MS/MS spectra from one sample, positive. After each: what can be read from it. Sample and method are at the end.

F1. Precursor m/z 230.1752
184.170 100 C11H22NO+ (CH2O2 lost)
72.081 17 C4H10N+
230.175 12 C12H24NO3+ precursor
185.173 12
133.101 10 C10H13+ (C2H11NO3 lost)
86.097 10 C5H12N+
167.107 9 C10H15O2+ (C2H9NO lost)
113.060 8 C6H9O2+
135.117 7 C10H15+ (C2H9NO3 lost)
121.101 7 C9H13+
Identity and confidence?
Composition C12H24NO3+; not identified further. A better scan would help confirm this. Retention time: 157 s.

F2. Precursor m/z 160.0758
145.053 100 C9H7NO+•
160.076 64 C10H10NO+ precursor
113.964 49
117.058 47 C8H7N+•
128.050 31 C9H6N+ (CH4O lost)
95.086 21
131.975 15
146.060 11 C9H8NO+ (CH2 lost)
129.058 11 C9H7N+•
72.937 10
What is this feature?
Ion C10H10NO+, likely [M+H]+ of C10H9NO; structure open. Retention time: 152 s.
Candidates, with the chance of each: 6-methoxyquinoline, COc1ccc2ncccc2c1 as [M+H]+ 55%; 8-methoxyquinoline, COc1cccc2cccnc12 as [M+H]+ 6%; (5-methoxy-1H-indol-3-yl)methanol, COc1ccc2[nH]cc(CO)c2c1 as [M+H-H2O]+ 3%; other 36%

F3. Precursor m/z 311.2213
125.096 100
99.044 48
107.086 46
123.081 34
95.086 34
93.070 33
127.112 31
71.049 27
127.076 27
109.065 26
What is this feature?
By mass alone: 127.112 C8H15O+, 127.076 C7H11O2+, 125.096 C8H13O+, 123.081 C8H11O+, 109.065 C7H9O+, 107.086 C8H11+, 99.044 C5H7O2+, 95.086 C7H11+, 93.070 C7H9+, 71.049 C4H7O+. Retention time: 172 s.

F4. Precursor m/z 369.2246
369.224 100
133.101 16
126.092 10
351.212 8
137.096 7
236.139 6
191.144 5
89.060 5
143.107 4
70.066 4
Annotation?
By mass alone: 143.107 C8H15O2+, 137.096 C9H13O+, 133.101 C10H13+, 126.092 C7H12NO+, 89.060 C4H9O2+, 70.066 C4H8N+. Often a marker: 89.060 (polyethylene glycol unit), 70.066 (proline immonium); isomers are possible. Retention time: 168 s.

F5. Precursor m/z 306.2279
207.138 100 C13H19O2+ (C2H13NO3 lost)
225.149 70 C13H21O3+ (C2H11NO2 lost)
160.076 38
143.107 31 C8H15O2+
243.160 30 C13H23O4+ (C2H9NO lost)
137.060 26 C8H9O2+
99.044 23 C5H7O2+
101.060 23 C5H9O2+
173.081 20
149.096 19 C10H13O+
Identity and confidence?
Ion C15H32NO5+, likely [M+NH4]+ of C15H28O5; structure open. Retention time: 151 s.

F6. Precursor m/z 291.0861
139.039 100 C7H7O3+
123.044 46 C7H7O2+
147.044 18 C9H7O2+
116.071 16
165.055 15 C9H9O3+
161.060 6 C10H9O2+
140.043 6
70.065 6
207.066 6 C11H11O4+ (C4H4O2 lost)
84.081 4
Which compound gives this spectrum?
Likely epicatechin, Oc1cc(O)c2c(c1)OC(c1ccc(O)c(O)c1)C(O)C2 (C15H14O6, [M+H]+). Likely class: Flavonoids. Retention time: 120 s.
Candidates for C15H14O6 [M+H]+, with the chance of each: epicatechin, Oc1cc(O)c2c(c1)OC(c1ccc(O)c(O)c1)C(O)C2 81%; other 19%

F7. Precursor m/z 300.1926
256.191 100
143.118 78 C7H15N2O+
86.097 66 C5H12N+
300.192 57 C14H26N3O4+ precursor
70.065 49 C4H8N+
183.077 32 C8H11N2O3+
89.060 26
238.180 25
99.044 24 C5H7O2+
171.113 19 C8H15N2O2+
What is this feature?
Ion C14H26N3O4+, likely [M+H]+ of C14H25N3O4; structure open. Retention time: 156 s.

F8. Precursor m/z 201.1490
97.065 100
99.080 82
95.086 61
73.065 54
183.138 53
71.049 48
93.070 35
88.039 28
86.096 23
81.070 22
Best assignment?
Neutral losses: H2O to 183.138. By mass alone: 99.080 C6H11O+, 97.065 C6H9O+, 95.086 C7H11+, 81.070 C6H9+, 73.065 C4H9O+, 71.049 C4H7O+. Retention time: 134 s.

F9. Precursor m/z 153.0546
95.049 100 C6H7O+ (C2H2O2 lost)
113.964 41
125.060 35 C7H9O2+ (CO lost)
139.039 18 C7H7O3+ (CH2 lost)
153.055 15 C8H9O3+ precursor
72.937 14
111.044 14 C6H7O2+ (C2H2O lost)
93.070 13
107.086 12
130.017 8
Which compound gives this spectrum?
Ion C8H9O3+, likely [M+H]+ of C8H8O3; structure open. Retention time: 122 s.

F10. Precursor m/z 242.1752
128.071 100 C6H10NO2+
179.107 22 C11H15O2+ (C2H9NO lost)
149.096 19 C10H13O+ (C3H11NO2 lost)
99.044 17 C5H7O2+
167.107 15 C10H15O2+ (C3H9NO lost)
95.049 15 C6H7O+
242.175 14 C13H24NO3+ precursor
207.138 14 C13H19O2+ (H2O + NH3 lost)
161.096 14 C11H13O+ (C2H11NO2 lost)
207.102 12
Annotation?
Ion formula probably C13H24NO3+. Retention time: 156 s.

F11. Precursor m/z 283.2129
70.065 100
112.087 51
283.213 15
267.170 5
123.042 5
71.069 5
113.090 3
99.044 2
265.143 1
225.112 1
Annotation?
Candidate ion formulas, none certain: C14H27N4O2+ (66% of fragment height). If right, neutral C14H26N4O2, [M+H]+. Assuming C14H27N4O2+: peaks explained: 112.087 C5H10N3+, 70.065 C4H8N+. Retention time: 165 s.

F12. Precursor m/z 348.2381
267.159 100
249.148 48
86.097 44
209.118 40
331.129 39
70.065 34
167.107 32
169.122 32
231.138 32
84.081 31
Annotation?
Candidate ion formulas, none certain: C17H34NO6+ (89% of fragment height). Assuming C17H34NO6+: fragment formulas: 267.159 C15H23O4+, 249.148 C15H21O3+, 231.138 C15H19O2+, 169.122 C10H17O2+, 167.107 C10H15O2+. Retention time: 141 s.

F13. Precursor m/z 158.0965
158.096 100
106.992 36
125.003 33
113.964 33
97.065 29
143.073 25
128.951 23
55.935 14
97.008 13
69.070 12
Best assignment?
Composition C11H12N+; not identified further. May be an in-source fragment. Retention time: 125 s.

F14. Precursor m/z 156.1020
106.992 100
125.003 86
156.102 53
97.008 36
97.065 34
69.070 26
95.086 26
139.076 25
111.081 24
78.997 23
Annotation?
Ion C8H14NO2+, likely [M+H]+ of C8H13NO2; structure open. Some main peaks are unassigned, so the spectrum may be mixed. Retention time: 136 s.

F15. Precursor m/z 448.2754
87.044 100 C4H7O2+
89.060 23 C4H9O2+
131.071 13 C6H11O3+
113.060 12 C6H9O2+
133.086 8 C6H13O3+
86.097 6
73.029 5 C3H5O2+
167.070 5 C9H11O3+
88.048 4
70.065 4
Best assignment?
Ion formula probably C18H42NO11+. Retention time: 143 s.

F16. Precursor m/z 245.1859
86.096 100 C5H12N+
99.044 61 C5H7O2+
211.133 36
95.049 36 C6H7O+
153.091 33 C9H13O2+ (C3H12N2O lost)
135.081 32 C9H11O+
193.123 29
169.122 26 C10H17O2+ (C2H8N2O lost)
109.065 23 C7H9O+
151.112 18 C10H15O+ (C2H10N2O2 lost)
Best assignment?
Tentatively Leucylleucine, CC(C)CC(N)C(=O)NC(CC(C)C)C(=O)O or a related isomer (C12H24N2O3, [M+H]+). Likely class: Carboxylic acids and derivatives. Retention time: 132 s.
Candidates for C12H24N2O3 [M+H]+, with the chance of each: H-Leu-Ile-OH, CCC(C)C(NC(=O)C(N)CC(C)C)C(=O)O 6%; Leucylleucine, CC(C)CC(N)C(=O)NC(CC(C)C)C(=O)O 5%; other 89%

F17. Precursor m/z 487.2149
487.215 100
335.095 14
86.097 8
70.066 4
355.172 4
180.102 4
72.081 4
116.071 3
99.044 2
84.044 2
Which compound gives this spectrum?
Neutral losses: C5H8O4 to 355.172. By mass alone: 116.071 C5H10NO2+, 99.044 C5H7O2+, 86.097 C5H12N+, 84.044 C4H6NO+, 72.081 C4H10N+, 70.066 C4H8N+. Often a marker: 86.097 (leucine or isoleucine immonium), 84.044 (glutamate or glutamine fragment), 70.066 (proline immonium); isomers are possible. Candidate ion formulas, none certain: C30H32ClN2O2+ (79% of fragment height). Retention time: 169 s.

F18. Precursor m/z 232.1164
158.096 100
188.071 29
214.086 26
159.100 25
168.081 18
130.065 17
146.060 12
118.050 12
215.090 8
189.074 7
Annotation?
Tentatively Tetrahydroharman-3-carboxylic acid, CC1NC(C(=O)O)Cc2c1[nH]c1ccccc21 (C13H14N2O2, [M+H]+). The selected precursor is its M+1 isotope peak. Retention time: 124 s.

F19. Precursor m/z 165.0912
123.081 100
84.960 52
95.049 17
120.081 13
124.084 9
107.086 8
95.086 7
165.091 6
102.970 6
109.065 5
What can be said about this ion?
Neutral losses: C2H2O to 123.081. By mass alone: 123.081 C8H11O+, 120.081 C8H10N+, 107.086 C8H11+, 95.086 C7H11+, 95.049 C6H7O+. Retention time: 166 s.

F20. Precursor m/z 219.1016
201.113 100
219.102 96 C13H15O3+ precursor
189.091 90 C12H13O2+ (CH2O lost)
137.096 53 C9H13O+ (C4H2O2 lost)
185.118 50
139.112 37
119.086 35 C9H11+
201.092 35 C13H13O2+ (H2O lost)
174.068 34 C11H10O2+•
95.086 30 C7H11+
What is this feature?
Composition C13H15O3+; not identified further. Retention time: 173 s.

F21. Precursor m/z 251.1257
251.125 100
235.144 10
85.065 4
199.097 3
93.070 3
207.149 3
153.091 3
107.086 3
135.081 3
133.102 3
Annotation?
By mass alone: 107.086 C8H11+, 93.070 C7H9+, 85.065 C5H9O+. Retention time: 137 s.

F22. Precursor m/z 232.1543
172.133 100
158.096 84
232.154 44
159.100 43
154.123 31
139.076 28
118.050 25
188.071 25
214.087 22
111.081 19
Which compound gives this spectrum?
Composition C11H22NO4+; not identified further. A better scan would help confirm this. Retention time: 132 s.

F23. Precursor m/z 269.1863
269.186 100 C14H25N2O3+ precursor
158.118 16 C8H16NO2+
251.175 15 C14H23N2O2+ (H2O lost)
251.139 5
70.065 5 C4H8N+
113.071 4 C5H9N2O+
253.155 3 C13H21N2O3+ (CH4 lost)
140.107 3 C8H14NO+
205.134 3 C12H17N2O+ (C2H8O2 lost)
252.179 3
What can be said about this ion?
Ion formula probably C14H25N2O3+. Retention time: 140 s.

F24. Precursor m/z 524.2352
185.081 100 C9H13O4+
153.055 14 C8H9O3+
213.112 11 C11H17O4+
86.097 10
186.085 10
70.065 9
263.091 8 C14H15O5+
91.888 7
163.075 7 C10H11O2+
127.039 6 C6H7O3+
What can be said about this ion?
Ion C22H38NO13+, likely [M+NH4]+ of C22H34O13; structure open. A better scan would help confirm this. Retention time: 128 s.

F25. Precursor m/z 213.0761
155.070 100 C8H11O3+ (C2H2O2 lost)
140.047 76 C7H8O3+•
163.039 65 C9H7O3+ (CH6O2 lost)
107.049 46 C7H7O+
167.070 21 C9H11O3+ (CH2O2 lost)
135.044 19 C8H7O2+ (C2H6O3 lost)
213.076 15 C10H13O5+ precursor
123.044 15 C7H7O2+ (C3H6O3 lost)
107.086 14 C8H11+
183.066 14 C9H11O4+ (CH2O lost)
What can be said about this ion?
Tentatively Danielone, COc1cc(C(=O)CO)cc(OC)c1O (C10H12O5, [M+H]+). Retention time: 121 s.
Candidates for C10H12O5 [M+H]+, with the chance of each: Danielone, COc1cc(C(=O)CO)cc(OC)c1O 63%; other 37%

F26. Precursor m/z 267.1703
267.170 100 C14H23N2O3+ precursor
60.081 5 C3H10N+
136.112 5 C9H14N+
152.034 4 C7H6NO3+
251.175 3
122.024 3 C6H4NO2+
209.117 2 C12H17O3+ (C2H6N2 lost)
109.065 2 C7H9O+
80.050 2 C5H6N+
99.044 2 C5H7O2+
Annotation?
Ion formula probably C14H23N2O3+. Retention time: 141 s.

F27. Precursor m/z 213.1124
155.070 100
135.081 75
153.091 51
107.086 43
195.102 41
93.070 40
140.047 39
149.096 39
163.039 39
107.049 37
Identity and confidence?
Neutral losses: H2O to 195.102, C2H4O2 to 153.091, CH2O2 + H2O to 149.096. By mass alone: 155.070 C8H11O3+, 149.096 C10H13O+, 135.081 C9H11O+, 107.086 C8H11+, 107.049 C7H7O+, 93.070 C7H9+. Retention time: 118 s.

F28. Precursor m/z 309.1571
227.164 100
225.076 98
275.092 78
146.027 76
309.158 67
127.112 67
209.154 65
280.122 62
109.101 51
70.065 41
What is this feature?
By mass alone: 127.112 C8H15O+, 109.101 C8H13+, 70.065 C4H8N+. Often a marker: 70.065 (proline immonium); isomers are possible. Retention time: 122 s.

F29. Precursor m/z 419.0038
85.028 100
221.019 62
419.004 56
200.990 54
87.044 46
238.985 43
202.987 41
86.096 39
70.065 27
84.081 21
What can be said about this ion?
By mass alone: 87.044 C4H7O2+, 86.096 C5H12N+, 85.028 C4H5O2+, 84.081 C5H10N+, 70.065 C4H8N+. Often a marker: 86.096 (leucine or isoleucine immonium), 84.081 (lysine or pipecolate immonium), 70.065 (proline immonium); isomers are possible. Retention time: 144 s.

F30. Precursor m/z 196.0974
196.097 100 C10H14NO3+ precursor
108.081 67 C7H10N+ (C3H4O3 lost)
133.101 26
137.096 25 C9H13O+ (CHNO2 lost)
99.044 24 C5H7O2+ (C5H7NO lost)
119.086 21 C9H11+ (CH3NO3 lost)
89.060 20 C4H9O2+
95.086 15 C7H11+
93.070 15 C7H9+
107.086 15 C8H11+ (C2H3NO3 lost)
Identity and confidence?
Ion C10H14NO3+, likely [M+H]+ of C10H13NO3; structure open. Retention time: 177 s.

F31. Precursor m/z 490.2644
265.143 100 C15H21O4+
87.044 21 C4H7O2+
247.133 18 C15H19O3+
266.147 16
193.087 11 C11H13O3+
89.060 7 C4H9O2+
111.044 7 C6H7O2+
199.112 6 C14H15O+
217.123 5 C14H17O2+
113.060 4 C6H9O2+
Best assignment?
Ion C23H40NO10+, likely [M+NH4]+ of C23H36O10; structure open. Retention time: 148 s.

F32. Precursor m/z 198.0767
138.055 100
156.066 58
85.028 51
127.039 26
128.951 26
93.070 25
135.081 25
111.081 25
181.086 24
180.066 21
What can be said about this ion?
Neutral losses: H2O to 180.066, C2H2O to 156.066, C2H4O2 to 138.055. Candidate ion formulas, none certain: C9H12NO4+ (74% of fragment height). If right, neutral C9H11NO4, [M+H]+. Assuming C9H12NO4+: main product ions: 180.066 C9H10NO3+, 156.066 C7H10NO3+, 138.055 C7H8NO2+, 127.039 C6H7O3+, 111.081 C7H11O+, 93.070 C7H9+, 85.028 C4H5O2+. Retention time: 120 s.

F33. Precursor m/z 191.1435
146.060 100
133.102 73 C10H13+ (C3H6O lost)
147.117 26 C11H15+ (C2H4O lost)
105.070 19 C8H9+ (C5H10O lost)
173.133 13 C13H17+ (H2O lost)
131.086 13 C10H11+ (C3H8O lost)
107.086 12 C8H11+ (C5H8O lost)
119.086 11 C9H11+ (C4H8O lost)
135.081 10 C9H11O+ (C4H8 lost)
71.049 9 C4H7O+
What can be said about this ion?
Composition C13H19O+; not identified further. Retention time: 152 s.

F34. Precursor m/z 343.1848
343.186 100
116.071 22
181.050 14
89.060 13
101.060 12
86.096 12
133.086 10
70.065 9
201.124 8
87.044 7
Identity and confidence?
By mass alone: 133.086 C6H13O3+, 116.071 C5H10NO2+, 101.060 C5H9O2+, 89.060 C4H9O2+, 87.044 C4H7O2+, 86.096 C5H12N+, 70.065 C4H8N+. Often a marker: 133.086 (polyethylene glycol unit), 89.060 (polyethylene glycol unit), 86.096 (leucine or isoleucine immonium); isomers are possible. Retention time: 124 s.

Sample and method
Organism: Homo sapiens
Acquired on: Q Exactive
Study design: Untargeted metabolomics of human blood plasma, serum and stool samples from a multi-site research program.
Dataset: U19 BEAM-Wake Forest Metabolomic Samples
